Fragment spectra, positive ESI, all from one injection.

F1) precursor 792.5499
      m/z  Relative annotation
 651.5468      1000 C40H76O4P+ loss of C5H3NO4
 652.5330        21
 732.5227        24
 733.6230        21
 749.5216        83
 774.3381        31
Annotation?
Ion formula C45H79NO8P+; adduct and structure open. Class: Glycerophospholipids. This scan alone may not settle the call. Confidence 0.94. Retention time: 4824 s.

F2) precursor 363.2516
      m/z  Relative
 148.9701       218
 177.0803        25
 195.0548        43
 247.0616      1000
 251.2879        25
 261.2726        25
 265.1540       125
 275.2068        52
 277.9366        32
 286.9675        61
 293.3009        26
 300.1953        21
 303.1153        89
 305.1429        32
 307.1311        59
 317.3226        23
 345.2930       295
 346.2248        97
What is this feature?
Ion formula probably C22H35O4+. This scan alone may not settle the call. Much of the strong signal is not assigned to this ion. Retention time: 4804 s.

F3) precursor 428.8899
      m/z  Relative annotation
  98.9840      1000
 104.9921        23
 149.0444        34
 208.9525       581 C3H8Cl2O4P+
 318.9213       115
 341.0167        67
 359.0278        98
Annotation?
[M+H]+ of C9H15Cl6O4P; probably Tris(1,3-dichloro-2-propyl) phosphate, O=P(OC(CCl)CCl)(OC(CCl)CCl)OC(CCl)CCl or a near isomer. Class: Organic phosphoric acids and derivatives. Confidence 0.77. Retention time: 4824 s.
Candidates for C9H15Cl6O4P [M+H]+, with the chance of each: Tris(1,3-dichloro-2-propyl) phosphate, O=P(OC(CCl)CCl)(OC(CCl)CCl)OC(CCl)CCl, p=49%; other, p=51%

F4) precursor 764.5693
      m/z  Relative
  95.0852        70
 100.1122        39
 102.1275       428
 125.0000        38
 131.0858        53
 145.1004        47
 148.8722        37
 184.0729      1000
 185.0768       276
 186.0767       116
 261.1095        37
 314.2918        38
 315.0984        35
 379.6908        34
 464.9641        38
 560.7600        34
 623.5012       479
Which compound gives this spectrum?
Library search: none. No formula scored well. Fragments with one fitting formula: 131.0858 C10H11+, 102.1275 C6H16N+, 95.0852 C7H11+. Retention time: 4800 s.

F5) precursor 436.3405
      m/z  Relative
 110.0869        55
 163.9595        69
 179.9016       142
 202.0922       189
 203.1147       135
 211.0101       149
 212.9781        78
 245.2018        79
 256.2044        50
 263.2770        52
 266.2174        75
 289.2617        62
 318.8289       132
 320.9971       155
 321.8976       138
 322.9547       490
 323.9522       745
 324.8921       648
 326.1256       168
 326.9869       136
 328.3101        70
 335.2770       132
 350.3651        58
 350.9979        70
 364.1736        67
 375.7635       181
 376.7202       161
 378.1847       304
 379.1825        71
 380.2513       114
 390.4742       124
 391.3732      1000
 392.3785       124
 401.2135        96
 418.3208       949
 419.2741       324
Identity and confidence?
Ion formula probably C26H46NO4+. This scan alone may not settle the call. Much of the strong signal is not assigned to this ion. Retention time: 4786 s.

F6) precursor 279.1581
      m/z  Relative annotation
  95.0851        88 C7H11+ loss of C9H12O4
 103.8925        72
 109.1010       158 C8H13+ loss of C8H10O4
 113.0540        70
 121.1014       165 C9H13+ loss of C7H10O4
 123.0796       105 C8H11O+ loss of C8H12O3
 123.1171       126 C9H15+ loss of C7H8O4
 135.1163       159 C10H15+ loss of C6H8O4
 137.0964       112 C9H13O+ loss of C7H10O3
 149.0228      1000 C8H5O3+ loss of C8H18O
 149.1333        93
 151.1459       102
 163.1127        73
 191.1038        88
 221.1119        83
 251.0664        73
 260.9372        98
 261.1772        99
 261.2195       282
 262.2264       158
What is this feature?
C16H23O4+; most likely C16H22O4 as [M+H]+. No structure assigned. Class: Benzene and substituted derivatives. Confidence 0.84. Retention time: 4809 s.
Candidates for C16H22O4 [M+H]+, with the chance of each: Dibutyl phthalate, CCCCOC(=O)c1ccccc1C(=O)OCCCC, p=9%; Diisobutyl phthalate, CC(C)COC(=O)c1ccccc1C(=O)OCC(C)C, p=3%; other, p=88%

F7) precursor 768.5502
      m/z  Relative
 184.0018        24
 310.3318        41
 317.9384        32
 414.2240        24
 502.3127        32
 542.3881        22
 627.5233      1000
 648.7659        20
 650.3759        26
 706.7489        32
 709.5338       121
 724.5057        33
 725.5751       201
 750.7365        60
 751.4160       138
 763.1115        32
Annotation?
Ion formula probably C43H79NO8P+. Class: Glycerophospholipids. Confidence 0.85. Retention time: 4791 s.

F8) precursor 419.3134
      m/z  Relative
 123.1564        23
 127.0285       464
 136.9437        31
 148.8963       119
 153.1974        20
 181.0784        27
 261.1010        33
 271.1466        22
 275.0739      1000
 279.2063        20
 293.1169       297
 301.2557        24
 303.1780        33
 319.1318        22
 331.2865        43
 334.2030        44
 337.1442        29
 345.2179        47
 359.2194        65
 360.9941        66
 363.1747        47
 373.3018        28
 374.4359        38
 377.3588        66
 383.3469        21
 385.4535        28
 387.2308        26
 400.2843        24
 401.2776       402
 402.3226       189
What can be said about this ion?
Ion formula probably C26H43O4+. This scan alone may not settle the call. Much of the strong signal is not assigned to this ion. Retention time: 4790 s.

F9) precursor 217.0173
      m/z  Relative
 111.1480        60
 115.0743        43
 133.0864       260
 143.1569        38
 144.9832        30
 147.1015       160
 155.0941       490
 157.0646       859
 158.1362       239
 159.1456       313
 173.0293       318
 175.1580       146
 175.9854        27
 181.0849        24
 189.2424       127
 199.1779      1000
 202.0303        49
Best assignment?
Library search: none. No formula scored well. Retention time: 4813 s.

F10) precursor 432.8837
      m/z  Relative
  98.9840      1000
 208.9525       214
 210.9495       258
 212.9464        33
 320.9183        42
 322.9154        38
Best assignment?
Likely inorganic or metal-containing ion. Confidence 0.80. Retention time: 4819 s.

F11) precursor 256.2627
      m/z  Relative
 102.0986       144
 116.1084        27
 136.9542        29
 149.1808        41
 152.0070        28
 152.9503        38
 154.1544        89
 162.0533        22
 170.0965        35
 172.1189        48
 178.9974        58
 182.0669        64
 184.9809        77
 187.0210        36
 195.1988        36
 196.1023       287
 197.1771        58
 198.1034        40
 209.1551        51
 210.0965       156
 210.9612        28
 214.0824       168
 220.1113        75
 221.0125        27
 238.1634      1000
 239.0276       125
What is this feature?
Ion formula probably C16H34NO+. This scan alone may not settle the call. Much of the strong signal is not assigned to this ion. Retention time: 4807 s.

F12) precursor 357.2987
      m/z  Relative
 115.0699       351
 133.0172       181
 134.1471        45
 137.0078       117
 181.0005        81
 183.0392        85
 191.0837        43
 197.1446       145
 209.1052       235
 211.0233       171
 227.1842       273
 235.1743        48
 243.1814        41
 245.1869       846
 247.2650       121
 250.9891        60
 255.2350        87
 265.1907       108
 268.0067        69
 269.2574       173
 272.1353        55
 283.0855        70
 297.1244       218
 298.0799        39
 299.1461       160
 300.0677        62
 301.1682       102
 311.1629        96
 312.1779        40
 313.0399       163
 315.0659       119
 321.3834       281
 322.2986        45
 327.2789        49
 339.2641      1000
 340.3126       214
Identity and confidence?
Ion formula probably C21H41O4+. This scan alone may not settle the call. Much of the strong signal is not assigned to this ion. Retention time: 4812 s.

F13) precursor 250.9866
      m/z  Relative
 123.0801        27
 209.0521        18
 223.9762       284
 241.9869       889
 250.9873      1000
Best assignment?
Likely inorganic or metal-containing ion. Confidence 0.80. Retention time: 4791 s.

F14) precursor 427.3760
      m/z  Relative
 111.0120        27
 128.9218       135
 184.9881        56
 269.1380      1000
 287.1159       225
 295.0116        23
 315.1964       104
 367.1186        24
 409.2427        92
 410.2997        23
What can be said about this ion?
Ion formula C26H51O4+; adduct and structure open. This scan alone may not settle the call. Much of the strong signal is not assigned to this ion. Retention time: 4794 s.

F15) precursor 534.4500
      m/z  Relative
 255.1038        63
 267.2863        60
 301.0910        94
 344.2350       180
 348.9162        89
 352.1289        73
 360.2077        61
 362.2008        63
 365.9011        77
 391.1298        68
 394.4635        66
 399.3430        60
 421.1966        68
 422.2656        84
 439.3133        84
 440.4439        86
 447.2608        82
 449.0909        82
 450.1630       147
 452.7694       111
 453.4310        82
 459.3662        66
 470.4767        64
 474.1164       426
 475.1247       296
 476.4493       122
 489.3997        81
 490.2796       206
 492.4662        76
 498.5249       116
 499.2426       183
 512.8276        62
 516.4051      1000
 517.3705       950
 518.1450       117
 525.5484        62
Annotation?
Ion formula probably C33H60NO4+. Much of the strong signal is not assigned to this ion. Retention time: 4800 s.

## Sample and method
Sample origin: Mus musculus
Mass spectrometer: LTQ Orbitrap Velos
Preparation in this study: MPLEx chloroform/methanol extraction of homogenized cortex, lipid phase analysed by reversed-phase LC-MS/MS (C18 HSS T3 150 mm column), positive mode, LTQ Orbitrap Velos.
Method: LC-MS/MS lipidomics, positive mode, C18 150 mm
Strain: C57BL/6J
Extract: MPLEx chloroform/methanol, lipid phase
Material: brain cortex
Time: 1 days
Treatment: wild-type West Nile virus
Dataset: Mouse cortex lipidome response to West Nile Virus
